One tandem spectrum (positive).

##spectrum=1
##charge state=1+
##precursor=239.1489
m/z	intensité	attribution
59.0493	1
60.0446	5
72.0806	1
81.0701	1
84.0444	4
84.0808	4
86.0965	7
89.0598	100	C4H9O2+
93.0701	14	C7H9+
100.0757	2
101.0710	1
105.0333	1
107.0706	2
110.0966	1
117.9599	2
120.0810	1
129.1024	5
130.0501	16
133.0860	36	C6H13O3+
135.9698	1
151.0970	1
156.0770	2
163.0752	5
176.1077	1
177.1124	2
193.1341	1
216.8314	1
222.1123	2
$$$$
Tentatively pentaethylene glycol, OCCOCCOCCOCCOCCO or a related isomer (C10H22O6, [M+H]+). RT = 3.1 min.
Ranked candidates for C10H22O6 [M+H]+: 0.46 pentaethylene glycol, OCCOCCOCCOCCOCCO | 0.03 2-[2-[1-[2-(2-hydroxyethoxy)ethoxy]ethoxy]ethoxy]ethanol, CC(OCCOCCO)OCCOCCO | 0.51 not listed

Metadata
Organism or sample type: Arabidopsis thaliana
Acquired on: Q Exactive
Genotype: tt4-2 mutant
Project: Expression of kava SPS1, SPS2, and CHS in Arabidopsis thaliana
